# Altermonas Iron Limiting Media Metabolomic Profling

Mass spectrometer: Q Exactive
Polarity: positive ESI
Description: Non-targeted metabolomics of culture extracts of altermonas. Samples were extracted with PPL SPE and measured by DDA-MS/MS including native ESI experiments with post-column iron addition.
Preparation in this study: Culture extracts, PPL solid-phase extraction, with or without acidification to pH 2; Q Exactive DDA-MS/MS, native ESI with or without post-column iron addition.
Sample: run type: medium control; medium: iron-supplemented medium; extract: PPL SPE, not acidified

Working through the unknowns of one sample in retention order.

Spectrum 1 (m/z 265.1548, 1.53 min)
>50%	120.0810 [C8H10N+ (loss of C6H11NO3)],166.0863 [C9H12NO2+ (loss of C5H9NO)]
20-50%	265.1546 [C14H21N2O3+ precursor]
5-20%	219.1493 [C13H19N2O+ (loss of CH2O2)]
Annotation: Tentatively 2-(5-aminopentanoylamino)-3-phenylpropanoic acid, NCCCCC(=O)NC(Cc1ccccc1)C(=O)O or a related isomer (C14H20N2O3, [M+H]+). Likely class: Carboxylic acids and derivatives. Estimated probability 0.51.
Candidates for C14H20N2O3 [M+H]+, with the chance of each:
  2-(5-aminopentanoylamino)-3-phenylpropanoic acid, NCCCCC(=O)NC(Cc1ccccc1)C(=O)O (0.17)
  2-(4-aminopentanoylamino)-3-phenylpropanoic acid, CC(N)CCC(=O)NC(Cc1ccccc1)C(=O)O (0.11)
  2-[(4-amino-2-methylbutanoyl)amino]-3-phenylpropanoic acid, CC(CCN)C(=O)NC(Cc1ccccc1)C(=O)O (0.04)
  none of these (0.68)

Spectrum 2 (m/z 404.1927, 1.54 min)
>50%	404.1927 [C19H26N5O5+ precursor]
20-50%	221.1284 [C12H17N2O2+ (loss of C7H9N3O3)],345.1444 [C18H21N2O5+ (loss of CH5N3)]
5-20%	84.0450 [C4H6NO+],136.0757 [C8H10NO+],181.0971 [C9H13N2O2+],193.1336 [C11H17N2O+],202.0862 [C12H12NO2+],249.1232 [C13H17N2O3+ (loss of C6H9N3O2)],344.1604 [C18H22N3O4+ (loss of CH4N2O)]
<5%	86.0970 [C5H12N+],110.0716 [C5H8N3+],137.0709 [C7H9N2O+],138.0913 [C8H12NO+],153.1022 [C8H13N2O+],154.0862 [C8H12NO2+],156.0767 [C6H10N3O2+],165.0543 [C9H9O3+],178.0975 [C9H12N3O+],182.0812 [C9H12NO3+],206.0923 [C10H12N3O2+ (loss of C9H14N2O3)],241.1296 [C10H17N4O3+ (loss of C9H9NO2)],245.1034 [C12H13N4O2+ (loss of C7H13NO3)],275.1025 [C14H15N2O4+ (loss of C5H11N3O)],299.1389 [C17H19N2O3+ (loss of C2H7N3O2)],303.0975 [C15H15N2O5+ (loss of C4H11N3)],358.1868 [C18H24N5O3+ (loss of CH2O2)],387.1661 [C19H23N4O5+ (loss of NH3)]
Annotation: C19H26N5O5+; most likely C19H25N5O5 as [M+H]+. No structure assigned. Estimated probability 0.84.

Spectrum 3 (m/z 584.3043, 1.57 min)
>50%	244.1291 [C10H18N3O4+],414.1982 [C17H28N5O7+ (loss of C8H14N2O2)]
20-50%	169.0971 [C8H13N2O2+],171.0763 [C7H11N2O3+]
5-20%	86.0606 [C4H8NO+],127.0867 [C6H11N2O+],141.1022 [C7H13N2O+],143.0815 [C6H11N2O2+],143.1179 [C7H15N2O+],155.0815 [C7H11N2O2+],226.1185 [C10H16N3O3+],268.1290 [C12H18N3O4+],301.1504,311.1712,339.1661
<5%	86.0970
Annotation: Ion formula probably C25H42N7O9+. Estimated probability 0.64.

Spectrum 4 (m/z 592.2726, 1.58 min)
>50%	171.0763 [C7H11N2O3+],242.1134 [C10H16N3O4+],388.1826 [C15H26N5O7+]
20-50%	86.0606 [C4H8NO+],143.0815 [C6H11N2O2+],313.1504
5-20%	115.0868 [C5H11N2O+],120.0809 [C8H10N+],147.0763 [C5H11N2O3+],177.1022 [C10H13N2O+],188.1032 [C7H14N3O3+],214.1185 [C9H16N3O3+],218.1135 [C8H16N3O4+],285.1554,299.1346,370.1721 [C15H24N5O6+],418.2083,446.2032 [C21H28N5O6+ (loss of C5H10N2O3)],489.2455 [C23H33N6O6+ (loss of C3H5NO3)],517.2407 [C24H33N6O7+ (loss of C2H5NO2)]
<5%	155.0815,200.1029 [C8H14N3O3+]
Annotation: C26H38N7O9+; most likely C26H37N7O9 as [M+H]+. No structure assigned. Estimated probability 0.82.
Candidates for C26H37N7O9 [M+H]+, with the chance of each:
  CC(NC(=O)CNC(=O)C1CC(O)CN1C(=O)C(Cc1ccccc1)NC(=O)CN)C(=O)NC(C)C(=O)NCC(=O)O (in silico) (0.15)
  none of these (0.85)

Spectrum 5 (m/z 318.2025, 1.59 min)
>50%	159.1128 [C7H15N2O2+ (loss of C7H13NO3)],173.1284 [C8H17N2O2+ (loss of C6H11NO3)]
20-50%	86.0970 [C5H12N+],187.1077 [C8H15N2O3+ (loss of C6H13NO2)]
5-20%	87.0558 [C3H7N2O+],114.0916 [C6H12NO+],201.1233 [C9H17N2O3+ (loss of C5H11NO2)]
<5%	128.1071,132.1019,231.1702
Annotation: C14H28N3O5+; most likely C14H27N3O5 as [M+H]+. No structure assigned. Likely class: Carboxylic acids and derivatives. Estimated probability 0.97.
Candidates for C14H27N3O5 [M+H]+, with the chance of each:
  Ser-Val-Leu, CC(C)CC(NC(=O)C(NC(=O)C(N)CO)C(C)C)C(=O)O (0.25)
  Ser-Val-Ile, CCC(C)C(NC(=O)C(NC(=O)C(N)CO)C(C)C)C(=O)O (0.12)
  none of these (0.63)

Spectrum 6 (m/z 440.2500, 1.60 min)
>50%	127.0867 [C6H11N2O+],155.0815 [C7H11N2O2+]
20-50%	86.0970 [C5H12N+],116.0709 [C5H10NO2+],173.0921 [C7H13N2O3+],268.1654 [C13H22N3O3+ (loss of C7H12N2O3)],325.1869 [C15H25N4O4+ (loss of C5H9NO2)],440.2503 [C20H34N5O6+ precursor]
5-20%	183.1492 [C10H19N2O+],212.1029 [C9H14N3O3+],240.1706 [C12H22N3O2+],250.1549 [C13H20N3O2+ (loss of C7H14N2O4)],297.1920 [C14H25N4O3+ (loss of C6H9NO3)]
<5%	222.1601
Annotation: Tentatively CC(C)CC(NC(=O)C1CCCN1C(=O)CN)C(=O)NCC(=O)N1CCCC1C(=O)O or a related isomer (C20H33N5O6, [M+H]+). Likely class: Polypeptides. Estimated probability 0.56.
Candidates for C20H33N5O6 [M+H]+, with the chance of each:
  CC(C)CC(NC(=O)C1CCCN1C(=O)CN)C(=O)NCC(=O)N1CCCC1C(=O)O (0.56)
  CCC(C)C(NC(=O)C1CCCN1C(=O)CN)C(=O)NCC(=O)N1CCCC1C(=O)O (0.14)
  none of these (0.30)

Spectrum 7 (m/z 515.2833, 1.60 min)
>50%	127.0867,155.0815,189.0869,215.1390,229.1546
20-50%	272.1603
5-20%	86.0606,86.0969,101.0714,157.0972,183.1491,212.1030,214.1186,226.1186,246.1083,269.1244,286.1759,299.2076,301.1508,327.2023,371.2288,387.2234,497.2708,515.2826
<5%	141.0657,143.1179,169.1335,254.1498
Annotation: Formula candidates: C22H39N6O8+, score 0.12. Fragments with one fitting formula: 157.0972 C7H13N2O2+, 155.0815 C7H11N2O2+, 127.0867 C6H11N2O+, 101.0714 C4H9N2O+, 86.0969 C5H12N+, 86.0606 C4H8NO+.

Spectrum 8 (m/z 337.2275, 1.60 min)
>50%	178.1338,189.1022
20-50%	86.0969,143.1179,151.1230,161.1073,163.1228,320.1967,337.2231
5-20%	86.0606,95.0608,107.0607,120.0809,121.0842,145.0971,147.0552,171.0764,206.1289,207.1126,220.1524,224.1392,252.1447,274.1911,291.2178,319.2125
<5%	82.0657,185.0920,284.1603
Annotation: Fragments with one fitting formula: 163.1228 C10H15N2+, 161.1073 C10H13N2+, 151.1230 C9H15N2+, 145.0971 C6H13N2O2+, 143.1179 C7H15N2O+, 120.0809 C8H10N+, 107.0607 C6H7N2+, 95.0608 C5H7N2+, 86.0969 C5H12N+, 86.0606 C4H8NO+.

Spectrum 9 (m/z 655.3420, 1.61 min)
>50%	260.1240 [C10H18N3O5+],357.1767
20-50%	127.0867 [C6H11N2O+],155.0815 [C7H11N2O2+],183.1492 [C10H19N2O+],328.2229 [C16H30N3O4+],414.1982 [C17H28N5O7+]
5-20%	86.0606 [C4H8NO+],86.0969 [C5H12N+],143.1179 [C7H15N2O+],171.0764 [C7H11N2O3+],171.1127 [C8H15N2O2+],172.1079 [C7H14N3O2+],211.1439 [C11H19N2O2+],268.1292 [C12H18N3O4+],283.1398,368.2293,485.2354 [C20H33N6O8+ (loss of C8H14N2O2)],655.3412 [C28H47N8O10+ precursor]
<5%	142.0499,143.0816 [C6H11N2O2+],197.1284 [C10H17N2O2+],211.1091,212.1029,226.1186 [C10H16N3O3+],240.1707,339.1662,396.2246
Annotation: Ion formula probably C28H47N8O10+. Estimated probability 0.58.

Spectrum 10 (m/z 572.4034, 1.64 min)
>50%	183.1491 [C10H19N2O+],211.1439 [C11H19N2O2+],328.2227 [C16H30N3O4+]
5-20%	86.0969 [C5H12N+],229.1545 [C11H21N2O3+],231.1701 [C11H23N2O3+]
<5%	116.0708,195.1127 [C10H15N2O2+]
Annotation: Ion formula probably C28H54N5O7+. Estimated probability 0.65.

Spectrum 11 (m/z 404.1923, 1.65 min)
>50%	221.1285 [C12H17N2O2+ (loss of C7H9N3O3)],404.1926 [C19H26N5O5+ precursor]
20-50%	86.0970 [C5H12N+],193.1336 [C11H17N2O+],217.1084 [C11H13N4O+ (loss of C8H13NO4)],245.1033 [C12H13N4O2+ (loss of C7H13NO3)]
5-20%	87.1003,110.0717 [C5H8N3+],137.0710 [C7H9N2O+],245.1860,246.1893,249.1234 [C13H17N2O3+ (loss of C6H9N3O2)],273.0981 [C13H13N4O3+ (loss of C6H13NO2)],358.1874 [C18H24N5O3+ (loss of CH2O2)]
<5%	134.0713 [C7H8N3+],156.0768 [C6H10N3O2+],165.0661 [C8H9N2O2+],200.0821 [C11H10N3O+],202.0858,263.1140 [C12H15N4O3+ (loss of C7H11NO2)],345.1450 [C18H21N2O5+ (loss of CH5N3)],386.1793
Annotation: C19H26N5O5+; most likely C19H25N5O5 as [M+H]+. No structure assigned. Likely class: Carboxylic acids and derivatives. Estimated probability 0.73.

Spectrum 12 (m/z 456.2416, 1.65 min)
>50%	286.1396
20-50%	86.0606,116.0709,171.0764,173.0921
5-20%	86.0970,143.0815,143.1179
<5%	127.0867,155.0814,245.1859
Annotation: Fragments with one fitting formula: 173.0921 C7H13N2O3+, 171.0764 C7H11N2O3+, 143.1179 C7H15N2O+, 143.0815 C6H11N2O2+, 116.0709 C5H10NO2+, 86.0970 C5H12N+, 86.0606 C4H8NO+.

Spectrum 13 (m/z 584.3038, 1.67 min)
>50%	244.1291 [C10H18N3O4+],414.1985 [C17H28N5O7+ (loss of C8H14N2O2)]
20-50%	155.0815 [C7H11N2O2+],169.0971 [C8H13N2O2+],171.0764 [C7H11N2O3+]
5-20%	86.0606 [C4H8NO+],86.0969 [C5H12N+],127.0867 [C6H11N2O+],141.1022 [C7H13N2O+],143.0815 [C6H11N2O2+],143.1179 [C7H15N2O+],189.0869 [C7H13N2O4+],226.1186 [C10H16N3O3+],268.1290 [C12H18N3O4+],286.1397 [C12H20N3O5+],301.1504,311.1712,339.1662
<5%	116.0708 [C5H10NO2+],173.0920,198.1238,368.2305,396.2278,584.3036 [C25H42N7O9+ precursor]
Annotation: Ion formula probably C25H42N7O9+. Estimated probability 0.64.

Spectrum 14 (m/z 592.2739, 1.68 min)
>50%	171.0763 [C7H11N2O3+],242.1134 [C10H16N3O4+],388.1825 [C15H26N5O7+]
20-50%	86.0605 [C4H8NO+],143.0815 [C6H11N2O2+],313.1503
5-20%	115.0868 [C5H11N2O+],120.0809 [C8H10N+],147.0763 [C5H11N2O3+],177.1022 [C10H13N2O+],188.1031 [C7H14N3O3+],214.1185 [C9H16N3O3+],218.1135 [C8H16N3O4+],285.1553,299.1344,370.1718 [C15H24N5O6+],418.2082,446.2032 [C21H28N5O6+ (loss of C5H10N2O3)],489.2454 [C23H33N6O6+ (loss of C3H5NO3)],517.2404 [C24H33N6O7+ (loss of C2H5NO2)]
<5%	200.1029 [C8H14N3O3+]
Annotation: C26H38N7O9+; most likely C26H37N7O9 as [M+H]+. No structure assigned. Estimated probability 0.82.
Candidates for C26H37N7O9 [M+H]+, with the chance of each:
  CC(NC(=O)CNC(=O)C1CC(O)CN1C(=O)C(Cc1ccccc1)NC(=O)CN)C(=O)NC(C)C(=O)NCC(=O)O (in silico) (0.15)
  none of these (0.85)

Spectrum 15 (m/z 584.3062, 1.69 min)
>50%	244.1292 [C10H18N3O4+],414.1988 [C17H28N5O7+ (loss of C8H14N2O2)]
20-50%	86.0606 [C4H8NO+],155.0815 [C7H11N2O2+],169.0972 [C8H13N2O2+],171.0764 [C7H11N2O3+]
5-20%	86.0970 [C5H12N+],116.0709 [C5H10NO2+],127.0867 [C6H11N2O+],141.1022 [C7H13N2O+],143.0815 [C6H11N2O2+],143.1179 [C7H15N2O+],189.0869 [C7H13N2O4+],226.1185 [C10H16N3O3+],268.1291 [C12H18N3O4+],286.1398 [C12H20N3O5+],301.1506,311.1713,339.1663
<5%	173.0920 [C7H13N2O3+],283.1399,368.2300 [C17H30N5O4+],396.2281 [C23H30N3O3+ (loss of C2H12N4O6)],584.3041 [C25H42N7O9+ precursor]
Annotation: Ion formula probably C25H42N7O9+. Estimated probability 0.64.
